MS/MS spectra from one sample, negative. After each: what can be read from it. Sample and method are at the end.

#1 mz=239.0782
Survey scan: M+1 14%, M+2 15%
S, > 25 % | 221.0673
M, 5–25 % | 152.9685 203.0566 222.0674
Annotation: C8H15O8-; most likely C8H16O8 as [M-H]-. No structure assigned. A better scan would help confirm this. Eluted at 654 s.
Possible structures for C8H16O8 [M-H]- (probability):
- 5% 3,4,5,6,7,8-hexahydroxyoctanoic acid, O=C(O)CC(O)C(O)C(O)C(O)C(O)CO
- 5% cyclooctane-1,2,3,4,5,6,7,8-octol, OC1C(O)C(O)C(O)C(O)C(O)C(O)C1O
- 3% 2,4,5,6,7,8-hexahydroxyoctanoic acid, O=C(O)C(O)CC(O)C(O)C(O)C(O)CO (in silico)
- 87% something else
Annotated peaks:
- m/z 221.0673 C8H13O7- loss of H2O
- m/z 203.0566 C8H11O6- loss of 2 H2O
- m/z 152.9685 C2HO8- loss of C6H14

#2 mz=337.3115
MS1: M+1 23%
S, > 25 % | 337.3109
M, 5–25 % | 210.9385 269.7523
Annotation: Composition C22H41O2-; not identified further. A better scan would help confirm this. Eluted at 664 s.

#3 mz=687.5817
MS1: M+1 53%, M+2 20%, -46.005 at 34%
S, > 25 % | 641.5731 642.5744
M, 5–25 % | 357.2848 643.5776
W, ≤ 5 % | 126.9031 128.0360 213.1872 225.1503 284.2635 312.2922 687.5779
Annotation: Likely inorganic or metal-containing ion. Eluted at 650 s.

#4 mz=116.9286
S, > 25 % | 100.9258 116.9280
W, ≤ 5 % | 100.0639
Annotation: Likely inorganic or metal-containing ion. A better scan would help confirm this. Eluted at 646 s.

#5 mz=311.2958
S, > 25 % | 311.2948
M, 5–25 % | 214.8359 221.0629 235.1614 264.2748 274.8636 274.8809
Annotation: Ion formula probably C20H39O2-. Eluted at 661 s.

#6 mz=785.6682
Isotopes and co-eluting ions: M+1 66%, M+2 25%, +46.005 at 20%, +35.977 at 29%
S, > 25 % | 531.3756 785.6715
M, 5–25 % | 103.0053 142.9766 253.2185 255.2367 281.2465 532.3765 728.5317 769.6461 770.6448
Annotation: Ion formula probably C50H89O6-. A better scan would help confirm this. Eluted at 646 s.

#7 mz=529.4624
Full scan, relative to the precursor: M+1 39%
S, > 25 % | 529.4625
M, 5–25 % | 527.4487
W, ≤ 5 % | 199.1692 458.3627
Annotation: Ion formula probably C35H61O3-. A better scan would help confirm this. Eluted at 661 s.

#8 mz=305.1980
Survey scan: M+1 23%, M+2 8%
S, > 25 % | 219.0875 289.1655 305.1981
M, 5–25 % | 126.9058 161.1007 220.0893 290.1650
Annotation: Ion formula probably C15H29O6-. A better scan would help confirm this. Eluted at 661 s.
Annotated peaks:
- m/z 305.1981 precursor
- m/z 289.1655 C14H25O6- loss of CH4
- m/z 219.0875 C9H15O6- loss of C6H14

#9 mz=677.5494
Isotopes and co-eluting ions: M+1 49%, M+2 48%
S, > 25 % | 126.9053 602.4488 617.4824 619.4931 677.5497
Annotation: Likely inorganic or metal-containing ion. A better scan would help confirm this. Eluted at 644 s.

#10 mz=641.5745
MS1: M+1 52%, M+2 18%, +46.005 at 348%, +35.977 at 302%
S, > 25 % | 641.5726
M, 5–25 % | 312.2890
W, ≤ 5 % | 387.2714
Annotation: Ion formula probably C39H77O6-. This ion alone may not settle the call. Eluted at 641 s.

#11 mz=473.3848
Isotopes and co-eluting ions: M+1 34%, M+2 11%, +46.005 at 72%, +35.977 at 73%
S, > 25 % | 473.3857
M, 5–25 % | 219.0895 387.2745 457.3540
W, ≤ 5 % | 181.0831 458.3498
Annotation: Composition C27H53O6-; not identified further. A better scan would help confirm this. Eluted at 644 s.
Annotated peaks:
- m/z 473.3857 precursor
- m/z 457.3540 C26H49O6- loss of CH4
- m/z 387.2745 C21H39O6- loss of C6H14

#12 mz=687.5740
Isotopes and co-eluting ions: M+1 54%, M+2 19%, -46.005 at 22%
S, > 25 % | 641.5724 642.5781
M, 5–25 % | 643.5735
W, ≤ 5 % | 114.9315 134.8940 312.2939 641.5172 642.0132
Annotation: Likely inorganic or metal-containing ion. Eluted at 665 s.

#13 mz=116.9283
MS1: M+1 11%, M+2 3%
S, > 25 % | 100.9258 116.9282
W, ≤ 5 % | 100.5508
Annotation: Likely inorganic or metal-containing ion. A better scan would help confirm this. Eluted at 655 s.

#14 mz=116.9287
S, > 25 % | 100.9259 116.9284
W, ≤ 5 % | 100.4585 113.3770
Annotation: Likely inorganic or metal-containing ion. A better scan would help confirm this. Eluted at 657 s.

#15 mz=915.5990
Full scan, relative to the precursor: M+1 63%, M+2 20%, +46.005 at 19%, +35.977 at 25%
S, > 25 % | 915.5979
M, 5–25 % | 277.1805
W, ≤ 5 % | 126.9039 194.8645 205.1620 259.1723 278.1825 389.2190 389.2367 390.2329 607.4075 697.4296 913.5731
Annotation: Ion formula probably C56H83O10-. A better scan would help confirm this. Eluted at 659 s.

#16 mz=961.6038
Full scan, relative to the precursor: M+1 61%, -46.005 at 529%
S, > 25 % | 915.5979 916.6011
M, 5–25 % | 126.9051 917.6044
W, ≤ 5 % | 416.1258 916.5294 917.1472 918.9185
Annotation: Ion formula probably C50H90O15P-. Eluted at 659 s.
Annotated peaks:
- m/z 915.5979 C49H88O13P- loss of CH2O2

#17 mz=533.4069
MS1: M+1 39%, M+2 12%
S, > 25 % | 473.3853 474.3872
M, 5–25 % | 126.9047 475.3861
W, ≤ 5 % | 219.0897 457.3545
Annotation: Ion formula probably C29H57O8-. This ion alone may not settle the call. Eluted at 646 s.
Annotated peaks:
- m/z 473.3853 C27H53O6- loss of C2H4O2

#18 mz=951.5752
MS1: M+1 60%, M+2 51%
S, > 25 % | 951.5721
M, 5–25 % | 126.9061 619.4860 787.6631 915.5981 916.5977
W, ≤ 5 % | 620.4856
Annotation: C56H84ClO10-; most likely C56H84O10 as [M+Cl]-. No structure assigned. This ion alone may not settle the call. Eluted at 659 s.
Annotated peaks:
- m/z 951.5721 precursor
- m/z 915.5981 C56H83O10- loss of HCl
- m/z 619.4860 C39H68ClO3-

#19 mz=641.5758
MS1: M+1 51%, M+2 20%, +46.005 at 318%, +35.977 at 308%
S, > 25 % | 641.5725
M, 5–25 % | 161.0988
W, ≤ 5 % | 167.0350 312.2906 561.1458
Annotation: Ion formula probably C39H77O6-. A better scan would help confirm this. Eluted at 654 s.

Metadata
Organism: Asparagopsis taxiformis
Instrument: Bruker timsTOF
Preparation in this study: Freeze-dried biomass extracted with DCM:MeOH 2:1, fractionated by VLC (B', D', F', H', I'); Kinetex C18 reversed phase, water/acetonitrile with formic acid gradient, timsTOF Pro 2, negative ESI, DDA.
Sample metadata: sampling year: 2021; material: gametophyte thalli; time: Winter; fractiontype: F'; chromatography: Reversed phase; Phenomenex Kinetex C18 (50 x 2.1mm,1.7um)
Dataset: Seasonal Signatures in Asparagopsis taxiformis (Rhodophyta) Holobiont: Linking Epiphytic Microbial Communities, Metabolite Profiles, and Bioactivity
